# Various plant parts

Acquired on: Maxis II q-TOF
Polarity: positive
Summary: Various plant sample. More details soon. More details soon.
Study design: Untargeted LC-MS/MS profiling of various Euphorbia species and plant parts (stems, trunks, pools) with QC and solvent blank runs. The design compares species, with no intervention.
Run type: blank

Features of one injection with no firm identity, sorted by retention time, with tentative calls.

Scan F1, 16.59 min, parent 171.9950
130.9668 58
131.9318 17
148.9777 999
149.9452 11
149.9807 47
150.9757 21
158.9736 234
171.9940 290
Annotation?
Reads as inorganic or metal-containing ion. Confidence 0.80.

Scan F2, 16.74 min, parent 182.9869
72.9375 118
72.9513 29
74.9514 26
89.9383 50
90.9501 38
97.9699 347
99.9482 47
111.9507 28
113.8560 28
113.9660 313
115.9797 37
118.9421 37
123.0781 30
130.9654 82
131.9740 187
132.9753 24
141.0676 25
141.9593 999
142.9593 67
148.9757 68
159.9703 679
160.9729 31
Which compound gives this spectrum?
Reads as inorganic or metal-containing ion. Confidence 0.80.

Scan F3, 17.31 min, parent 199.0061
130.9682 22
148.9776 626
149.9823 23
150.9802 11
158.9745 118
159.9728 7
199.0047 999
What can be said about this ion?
Reads as inorganic or metal-containing ion. Confidence 0.80.

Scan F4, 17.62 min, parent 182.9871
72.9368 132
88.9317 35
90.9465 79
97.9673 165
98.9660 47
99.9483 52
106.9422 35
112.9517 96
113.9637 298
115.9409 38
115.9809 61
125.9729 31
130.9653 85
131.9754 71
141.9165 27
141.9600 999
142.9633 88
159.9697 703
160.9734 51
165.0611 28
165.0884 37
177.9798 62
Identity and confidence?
Reads as inorganic or metal-containing ion. Confidence 0.80.

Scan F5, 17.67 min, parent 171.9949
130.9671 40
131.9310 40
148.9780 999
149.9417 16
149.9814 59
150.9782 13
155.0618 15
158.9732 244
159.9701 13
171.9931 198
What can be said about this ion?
Reads as inorganic or metal-containing ion. Confidence 0.80.

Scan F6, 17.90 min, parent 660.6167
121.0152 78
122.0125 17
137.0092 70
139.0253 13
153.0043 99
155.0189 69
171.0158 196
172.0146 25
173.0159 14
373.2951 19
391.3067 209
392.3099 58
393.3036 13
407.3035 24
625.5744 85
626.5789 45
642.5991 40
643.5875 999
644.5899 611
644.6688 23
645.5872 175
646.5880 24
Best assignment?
Candidate ion formulas, none certain: C39H82NO6+ 0.39. Neutral losses: NH3 to 643.5875.

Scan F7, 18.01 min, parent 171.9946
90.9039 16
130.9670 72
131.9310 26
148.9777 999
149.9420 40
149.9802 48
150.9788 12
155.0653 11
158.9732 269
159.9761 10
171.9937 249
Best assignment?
Reads as inorganic or metal-containing ion. Confidence 0.80.

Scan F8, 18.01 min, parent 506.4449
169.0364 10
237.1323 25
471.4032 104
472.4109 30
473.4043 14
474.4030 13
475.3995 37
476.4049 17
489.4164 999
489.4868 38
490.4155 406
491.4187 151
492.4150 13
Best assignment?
Neutral losses: NH3 to 489.4164, H2O + NH3 to 471.4032.

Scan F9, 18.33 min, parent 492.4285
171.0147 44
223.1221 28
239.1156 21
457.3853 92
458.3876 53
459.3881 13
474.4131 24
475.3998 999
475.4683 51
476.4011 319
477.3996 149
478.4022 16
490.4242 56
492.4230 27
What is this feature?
Candidate ion formulas, none certain: C27H58NO6+ 0.37. Neutral losses: NH3 to 475.3998.

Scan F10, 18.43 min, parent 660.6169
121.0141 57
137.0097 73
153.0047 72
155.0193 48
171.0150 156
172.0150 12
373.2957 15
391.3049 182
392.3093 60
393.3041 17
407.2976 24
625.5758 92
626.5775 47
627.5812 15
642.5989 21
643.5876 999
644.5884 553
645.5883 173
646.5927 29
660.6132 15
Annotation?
Candidate ion formulas, none certain: C39H82NO6+ 0.45. Neutral losses: NH3 to 643.5876.

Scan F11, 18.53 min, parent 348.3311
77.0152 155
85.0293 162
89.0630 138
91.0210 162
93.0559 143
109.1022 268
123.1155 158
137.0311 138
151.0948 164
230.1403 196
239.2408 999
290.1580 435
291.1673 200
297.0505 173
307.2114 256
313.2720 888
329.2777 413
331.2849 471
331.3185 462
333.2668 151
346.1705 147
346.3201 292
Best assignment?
Not annotated.

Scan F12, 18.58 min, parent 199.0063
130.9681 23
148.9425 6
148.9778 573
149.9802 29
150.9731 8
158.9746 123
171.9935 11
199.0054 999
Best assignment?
Reads as inorganic or metal-containing ion. Confidence 0.80.

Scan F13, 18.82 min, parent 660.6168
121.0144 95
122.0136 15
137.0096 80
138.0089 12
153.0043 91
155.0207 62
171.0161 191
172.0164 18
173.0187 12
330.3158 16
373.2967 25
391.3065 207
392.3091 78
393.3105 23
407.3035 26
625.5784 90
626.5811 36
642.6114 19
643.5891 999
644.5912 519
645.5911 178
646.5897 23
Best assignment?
Candidate ion formulas, none certain: C39H82NO6+ 0.44. Neutral losses: NH3 to 643.5891.

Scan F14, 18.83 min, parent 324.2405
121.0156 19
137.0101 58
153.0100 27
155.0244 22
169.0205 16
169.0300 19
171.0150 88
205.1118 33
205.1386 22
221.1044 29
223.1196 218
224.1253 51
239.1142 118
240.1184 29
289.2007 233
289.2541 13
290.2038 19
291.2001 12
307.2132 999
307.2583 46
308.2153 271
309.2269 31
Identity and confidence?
Candidate ion formulas, none certain: C15H34NO6+ 0.33. Neutral losses: NH3 to 307.2132, H2O + NH3 to 289.2007.

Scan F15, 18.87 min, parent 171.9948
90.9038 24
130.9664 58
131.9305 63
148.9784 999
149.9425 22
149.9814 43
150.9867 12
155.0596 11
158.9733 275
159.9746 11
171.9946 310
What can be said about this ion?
Reads as inorganic or metal-containing ion. Confidence 0.80.

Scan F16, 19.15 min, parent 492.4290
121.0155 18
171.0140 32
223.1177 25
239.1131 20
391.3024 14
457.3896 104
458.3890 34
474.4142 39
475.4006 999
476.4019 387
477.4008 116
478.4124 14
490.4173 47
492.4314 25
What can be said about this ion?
Candidate ion formulas, none certain: C27H58NO6+ 0.27. Neutral losses: NH3 to 475.4006, H2O + NH3 to 457.3896.

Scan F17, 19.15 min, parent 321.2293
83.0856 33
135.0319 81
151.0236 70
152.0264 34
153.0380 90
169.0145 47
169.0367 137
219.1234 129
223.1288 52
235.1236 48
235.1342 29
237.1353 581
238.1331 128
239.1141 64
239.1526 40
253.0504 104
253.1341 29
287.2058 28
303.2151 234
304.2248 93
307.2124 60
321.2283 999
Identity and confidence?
Candidate ion formulas, none certain: C16H33O6+ 0.66; C17H29N4O2+ 0.09. If right, neutral C16H32O6, [M+H]+.

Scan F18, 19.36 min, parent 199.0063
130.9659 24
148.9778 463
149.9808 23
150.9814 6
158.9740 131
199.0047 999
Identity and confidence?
Reads as inorganic or metal-containing ion. Confidence 0.80.

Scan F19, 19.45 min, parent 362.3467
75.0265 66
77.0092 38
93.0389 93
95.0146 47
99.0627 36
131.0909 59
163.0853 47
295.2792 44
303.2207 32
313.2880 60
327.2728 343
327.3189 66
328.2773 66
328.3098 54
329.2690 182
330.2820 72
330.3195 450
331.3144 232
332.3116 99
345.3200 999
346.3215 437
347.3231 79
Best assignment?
Neutral losses: NH3 to 345.3200, CH4O to 330.3195.

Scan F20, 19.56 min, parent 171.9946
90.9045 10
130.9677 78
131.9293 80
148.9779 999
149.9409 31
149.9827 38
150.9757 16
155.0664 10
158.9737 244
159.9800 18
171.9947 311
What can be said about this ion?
Reads as inorganic or metal-containing ion. Confidence 0.80.

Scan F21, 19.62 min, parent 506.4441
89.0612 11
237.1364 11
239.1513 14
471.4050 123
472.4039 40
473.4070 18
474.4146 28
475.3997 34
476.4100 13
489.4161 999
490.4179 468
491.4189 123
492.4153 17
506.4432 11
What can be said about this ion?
Candidate ion formulas, none certain: C28H60NO6+ 0.56. If right, neutral C28H56O6, [M+NH4]+. Neutral losses: NH3 to 489.4161, H2O + NH3 to 471.4050.

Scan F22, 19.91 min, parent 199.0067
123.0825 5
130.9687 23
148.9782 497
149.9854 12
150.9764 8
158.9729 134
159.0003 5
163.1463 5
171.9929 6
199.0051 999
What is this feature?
Reads as inorganic or metal-containing ion. Confidence 0.80.
